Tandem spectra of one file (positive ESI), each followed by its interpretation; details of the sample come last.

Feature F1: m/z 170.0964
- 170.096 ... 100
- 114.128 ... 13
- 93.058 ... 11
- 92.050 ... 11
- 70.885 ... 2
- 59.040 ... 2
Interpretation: The ion is C12H12N+. Class: Benzene and substituted derivatives. (p = 1.00). Retention 11.6 min.
Annotated peaks: 92.050 C6H6N+; 93.058 C6H7N+•; 170.096 C12H12N+ (precursor)

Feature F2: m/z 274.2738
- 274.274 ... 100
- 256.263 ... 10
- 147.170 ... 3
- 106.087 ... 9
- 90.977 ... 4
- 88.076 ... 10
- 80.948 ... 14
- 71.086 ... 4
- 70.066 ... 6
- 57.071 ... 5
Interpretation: The ion is C16H36NO2+. Class: Fatty Acyls. (p = 1.00). Retention 11.7 min.
Annotated peaks: 57.071 C4H9+; 71.086 C5H11+; 256.263 C16H34NO+; 274.274 C16H36NO2+ (precursor)

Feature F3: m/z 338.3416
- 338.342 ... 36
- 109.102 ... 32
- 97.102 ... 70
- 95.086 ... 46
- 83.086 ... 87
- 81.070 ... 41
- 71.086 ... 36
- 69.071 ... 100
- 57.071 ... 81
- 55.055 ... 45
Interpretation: C22H44NO+; most likely C22H43NO as [M+H]+. No structure assigned. Class: Fatty Acyls. (p = 0.93). Retention 11.8 min.
Annotated peaks: 55.055 C4H7+; 57.071 C4H9+; 69.071 C5H9+; 71.086 C5H11+; 81.070 C6H9+; 83.086 C6H11+; 95.086 C7H11+; 97.102 C7H13+; 109.102 C8H13+; 338.342 C22H44NO+ (precursor)

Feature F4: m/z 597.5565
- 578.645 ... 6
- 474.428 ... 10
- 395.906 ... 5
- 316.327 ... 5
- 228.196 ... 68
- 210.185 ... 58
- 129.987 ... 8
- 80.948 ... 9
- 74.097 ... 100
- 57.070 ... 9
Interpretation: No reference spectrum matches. No confident formula. Small ions: 74.097 C4H12N+, 57.070 C4H9+. Retention 11.8 min.

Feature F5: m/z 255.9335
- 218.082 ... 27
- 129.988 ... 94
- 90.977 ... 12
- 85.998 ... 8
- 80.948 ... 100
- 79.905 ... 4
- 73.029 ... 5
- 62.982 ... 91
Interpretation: Reads as inorganic or metal-containing ion. (p = 0.80). Retention 11.8 min.

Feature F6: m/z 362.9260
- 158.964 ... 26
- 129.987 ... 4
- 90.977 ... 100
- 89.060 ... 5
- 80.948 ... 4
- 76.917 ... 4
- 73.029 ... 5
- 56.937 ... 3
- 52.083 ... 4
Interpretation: Likely salt cluster ion: C5H5O10Na6+. (p = 0.94). Retention 11.8 min.

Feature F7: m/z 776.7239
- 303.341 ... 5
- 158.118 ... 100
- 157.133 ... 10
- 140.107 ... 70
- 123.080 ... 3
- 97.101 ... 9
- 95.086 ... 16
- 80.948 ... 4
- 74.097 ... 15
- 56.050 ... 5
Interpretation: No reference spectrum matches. No confident formula. Small ions: 158.118 C8H16NO2+, 140.107 C8H14NO+, 97.101 C7H13+, 95.086 C7H11+. Retention 11.9 min.

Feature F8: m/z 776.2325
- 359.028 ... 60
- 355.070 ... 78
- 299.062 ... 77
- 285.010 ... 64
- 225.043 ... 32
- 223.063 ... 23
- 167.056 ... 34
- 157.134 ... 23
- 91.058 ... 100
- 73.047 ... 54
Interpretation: Reads as siloxane background ion. (p = 0.95). Retention 12.0 min.

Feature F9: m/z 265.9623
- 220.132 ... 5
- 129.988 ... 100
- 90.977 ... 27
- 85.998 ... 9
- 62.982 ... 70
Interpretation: Reads as inorganic or metal-containing ion. (p = 0.80). Retention 12.0 min.

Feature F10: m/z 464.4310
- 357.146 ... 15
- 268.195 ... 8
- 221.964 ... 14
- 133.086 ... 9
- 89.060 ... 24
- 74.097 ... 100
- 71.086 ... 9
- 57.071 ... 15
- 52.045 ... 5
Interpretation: The ion is C26H58NO5+. Class: Organooxygen compounds. This scan alone may not settle the call. (p = 0.96). Retention 12.0 min.
Annotated peaks: 57.071 C4H9+; 71.086 C5H11+

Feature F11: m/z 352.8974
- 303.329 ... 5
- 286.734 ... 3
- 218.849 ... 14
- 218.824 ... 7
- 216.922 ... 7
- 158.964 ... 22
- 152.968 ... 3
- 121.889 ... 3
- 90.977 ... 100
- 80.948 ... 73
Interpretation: Reads as inorganic or metal-containing ion. (p = 0.80). Retention 12.0 min.

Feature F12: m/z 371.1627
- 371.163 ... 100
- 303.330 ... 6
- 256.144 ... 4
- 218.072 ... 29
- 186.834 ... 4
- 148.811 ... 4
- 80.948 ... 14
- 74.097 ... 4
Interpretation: Reads as siloxane background ion. This scan alone may not settle the call. (p = 0.93). Retention 12.1 min.

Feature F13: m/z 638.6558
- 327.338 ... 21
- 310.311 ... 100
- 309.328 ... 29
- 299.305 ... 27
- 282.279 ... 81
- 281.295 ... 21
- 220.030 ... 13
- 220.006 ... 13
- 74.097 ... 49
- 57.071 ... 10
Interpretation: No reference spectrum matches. Candidate ion formulas, none certain: C40H84N3O2+ 0.21. Small ions: 74.097 C4H12N+. Retention 12.2 min.

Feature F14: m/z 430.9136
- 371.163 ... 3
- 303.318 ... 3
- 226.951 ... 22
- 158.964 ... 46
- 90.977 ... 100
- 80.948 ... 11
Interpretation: Likely salt cluster ion: C6H6O12Na7+. (p = 0.84). Retention 12.2 min.

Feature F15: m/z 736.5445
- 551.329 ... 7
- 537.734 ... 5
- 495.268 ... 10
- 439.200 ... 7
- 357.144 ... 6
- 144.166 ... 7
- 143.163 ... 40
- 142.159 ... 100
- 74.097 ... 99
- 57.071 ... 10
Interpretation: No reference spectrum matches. No confident formula. Small ions: 142.159 C9H20N+, 74.097 C4H12N+. Retention 12.2 min.

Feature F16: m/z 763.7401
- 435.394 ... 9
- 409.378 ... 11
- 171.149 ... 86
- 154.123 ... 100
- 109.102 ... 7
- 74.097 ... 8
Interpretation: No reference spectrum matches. No confident formula. Small ions: 171.149 C9H19N2O+, 154.123 C9H16NO+, 109.102 C8H13+, 74.097 C4H12N+. Retention 12.3 min.

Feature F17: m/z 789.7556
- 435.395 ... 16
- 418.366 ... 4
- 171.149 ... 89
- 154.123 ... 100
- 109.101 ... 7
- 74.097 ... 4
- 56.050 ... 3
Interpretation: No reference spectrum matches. No confident formula. Small ions: 171.149 C9H19N2O+, 154.123 C9H16NO+, 109.101 C8H13+. Retention 12.4 min.

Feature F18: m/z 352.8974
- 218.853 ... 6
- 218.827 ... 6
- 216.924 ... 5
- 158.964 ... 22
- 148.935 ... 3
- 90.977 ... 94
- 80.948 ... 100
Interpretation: Reads as inorganic or metal-containing ion. (p = 0.80). Retention 12.4 min.

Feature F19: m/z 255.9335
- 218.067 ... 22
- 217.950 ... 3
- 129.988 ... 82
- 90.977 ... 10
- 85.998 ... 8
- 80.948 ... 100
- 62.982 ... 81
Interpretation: Reads as inorganic or metal-containing ion. (p = 0.80). Retention 12.4 min.

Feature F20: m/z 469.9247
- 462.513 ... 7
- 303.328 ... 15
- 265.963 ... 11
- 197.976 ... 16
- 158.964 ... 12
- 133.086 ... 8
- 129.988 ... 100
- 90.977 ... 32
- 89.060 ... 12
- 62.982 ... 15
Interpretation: Reads as inorganic or metal-containing ion. (p = 0.80). Retention 12.5 min.

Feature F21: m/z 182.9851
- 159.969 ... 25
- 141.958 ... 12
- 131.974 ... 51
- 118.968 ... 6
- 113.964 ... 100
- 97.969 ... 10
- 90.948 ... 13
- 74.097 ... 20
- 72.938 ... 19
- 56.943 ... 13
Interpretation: Reads as inorganic or metal-containing ion. (p = 0.80). Retention 12.5 min.

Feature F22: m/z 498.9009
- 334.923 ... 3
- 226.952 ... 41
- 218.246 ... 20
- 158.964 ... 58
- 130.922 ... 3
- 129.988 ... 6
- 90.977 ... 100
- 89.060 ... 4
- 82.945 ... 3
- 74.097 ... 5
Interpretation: Likely salt cluster ion: C7H3O10F6Na6+. (p = 0.96). Retention 12.5 min.

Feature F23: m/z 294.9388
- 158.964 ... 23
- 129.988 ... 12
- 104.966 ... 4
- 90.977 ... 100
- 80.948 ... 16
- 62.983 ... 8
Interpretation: Reads as inorganic or metal-containing ion. (p = 0.80). Retention 12.6 min.

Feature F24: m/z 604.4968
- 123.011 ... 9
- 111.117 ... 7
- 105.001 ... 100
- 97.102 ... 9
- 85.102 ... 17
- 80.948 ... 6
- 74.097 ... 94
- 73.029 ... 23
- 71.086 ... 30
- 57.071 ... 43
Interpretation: Ion formula probably C34H70NO5S+. (p = 0.64). Retention 12.6 min.
Annotated peaks: 57.071 C4H9+; 71.086 C5H11+; 73.029 C3H5O2+; 85.102 C6H13+; 97.102 C7H13+; 105.001 C3H5O2S+; 111.117 C8H15+; 123.011 C3H7O3S+

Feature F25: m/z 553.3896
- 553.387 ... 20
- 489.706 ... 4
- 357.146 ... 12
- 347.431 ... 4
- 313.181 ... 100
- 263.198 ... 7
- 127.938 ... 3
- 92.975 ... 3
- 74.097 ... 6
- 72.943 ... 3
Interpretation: [M+Na]+ of C30H58O5S; probably CCCCCCCCCCCCOC(=O)CCSCCC(=O)OCCCCCCC(O)CCCCC or a near isomer. Class: Carboxylic acids and derivatives. Another ion of the same compound would help confirm this. (p = 0.81). Retention 12.6 min.
Annotated peaks: 313.181 C15H30NaO3S+; 553.387 C30H58NaO5S+ (precursor)

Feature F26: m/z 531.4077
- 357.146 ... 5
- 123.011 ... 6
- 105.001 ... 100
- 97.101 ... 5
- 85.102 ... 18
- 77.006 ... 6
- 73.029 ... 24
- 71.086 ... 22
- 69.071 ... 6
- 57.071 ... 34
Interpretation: [M+H]+ of C30H58O5S; probably CCCCCCCCCCCCOC(=O)CCSCCC(=O)OCCCCCCC(O)CCCCC or a near isomer. Class: Carboxylic acids and derivatives. (p = 0.86). Retention 12.6 min.
Possible structures for C30H58O5S [M+H]+ (probability): Didodecyl 3,3'-sulphinylbispropionate, CCCCCCCCCCCCOC(=O)CC[S+]([O-])CCC(=O)OCCCCCCCCCCCC: 0.30; CCCCCCCCCCCCOC(=O)CCSCCC(=O)OCCCCCCC(O)CCCCC: 0.05; CCCCCCCCCCCCOC(=O)CCSCC(O)C(=O)OCCCCCCCCCCCC: 0.04; CC(C)CCCCCCCCCOC(=O)CC[S+]([O-])CCC(=O)OCCCCCCCCCC(C)C (in silico): 0.03; CCCCCCCCCCCCOC(=O)CCSCCC(=O)OCCCCCCCCCCCCO (in silico): 0.03; other: 0.55
Annotated peaks: 57.071 C4H9+; 69.071 C5H9+; 71.086 C5H11+; 73.029 C3H5O2+; 77.006 C2H5OS+; 85.102 C6H13+; 97.101 C7H13+; 105.001 C3H5O2S+; 123.011 C3H7O3S+

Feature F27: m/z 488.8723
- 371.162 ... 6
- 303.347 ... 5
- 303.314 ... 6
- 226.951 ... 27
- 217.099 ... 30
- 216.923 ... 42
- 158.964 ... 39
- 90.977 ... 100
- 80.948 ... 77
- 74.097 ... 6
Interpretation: Reads as inorganic or metal-containing ion. (p = 0.80). Retention 12.6 min.

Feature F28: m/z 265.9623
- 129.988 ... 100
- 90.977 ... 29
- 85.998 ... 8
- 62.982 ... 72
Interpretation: Reads as inorganic or metal-containing ion. (p = 0.80). Retention 12.6 min.

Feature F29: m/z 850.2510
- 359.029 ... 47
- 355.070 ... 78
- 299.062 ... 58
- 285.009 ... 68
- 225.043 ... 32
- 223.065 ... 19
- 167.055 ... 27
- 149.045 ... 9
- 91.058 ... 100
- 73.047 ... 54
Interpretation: Reads as siloxane background ion. (p = 0.95). Retention 12.7 min.

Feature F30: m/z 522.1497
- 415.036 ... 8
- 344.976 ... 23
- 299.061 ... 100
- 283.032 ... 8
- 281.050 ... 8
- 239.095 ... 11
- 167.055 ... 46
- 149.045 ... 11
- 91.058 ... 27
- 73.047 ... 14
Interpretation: Reads as siloxane background ion. (p = 0.95). Retention 12.7 min.

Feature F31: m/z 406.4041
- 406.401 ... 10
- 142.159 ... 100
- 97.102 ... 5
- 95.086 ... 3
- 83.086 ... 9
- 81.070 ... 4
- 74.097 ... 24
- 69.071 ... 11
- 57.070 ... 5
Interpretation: The ion is C27H52NO+. (p = 0.97). Retention 12.7 min.
Possible structures for C27H51NO [M+H]+ (probability): N-nonyloctadeca-9,12-dienamide, CCCCCC=CCC=CCCCCCCCC(=O)NCCCCCCCCC: 0.11; other: 0.89
Annotated peaks: 57.070 C4H9+; 69.071 C5H9+; 74.097 C4H12N+; 81.070 C6H9+; 83.086 C6H11+; 97.102 C7H13+; 142.159 C9H20N+; 406.401 C27H52NO+ (precursor)

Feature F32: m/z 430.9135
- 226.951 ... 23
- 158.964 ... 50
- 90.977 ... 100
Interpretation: Likely salt cluster ion: C6H6O12Na7+. (p = 0.84). Retention 12.8 min.

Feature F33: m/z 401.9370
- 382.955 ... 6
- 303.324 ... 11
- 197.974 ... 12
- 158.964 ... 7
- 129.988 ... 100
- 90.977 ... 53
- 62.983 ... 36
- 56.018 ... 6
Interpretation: Reads as inorganic or metal-containing ion. (p = 0.80). Retention 12.8 min.

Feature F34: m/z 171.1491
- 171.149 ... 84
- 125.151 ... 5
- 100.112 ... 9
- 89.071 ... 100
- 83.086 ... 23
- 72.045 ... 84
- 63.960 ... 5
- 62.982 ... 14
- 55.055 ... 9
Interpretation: C9H19N2O+; most likely C9H18N2O as [M+H]+. No structure assigned. (p = 0.89). Retention 12.9 min.
Possible structures for C9H18N2O [M+H]+ (probability): 3-Cyclohexyl-1,1-dimethylurea, CN(C)C(=O)NC1CCCCC1: 0.19; other: 0.81
Annotated peaks: 55.055 C4H7+; 72.045 C3H6NO+; 83.086 C6H11+; 89.071 C3H9N2O+; 100.112 C6H14N+; 171.149 C9H19N2O+ (precursor)

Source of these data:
Source given for the study: environmental samples
Instrument: Q Exactive
Setting: shipboard incubation experiment
Material: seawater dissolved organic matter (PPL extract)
Method: LC-MS/MS positive mode, Q Exactive
Project: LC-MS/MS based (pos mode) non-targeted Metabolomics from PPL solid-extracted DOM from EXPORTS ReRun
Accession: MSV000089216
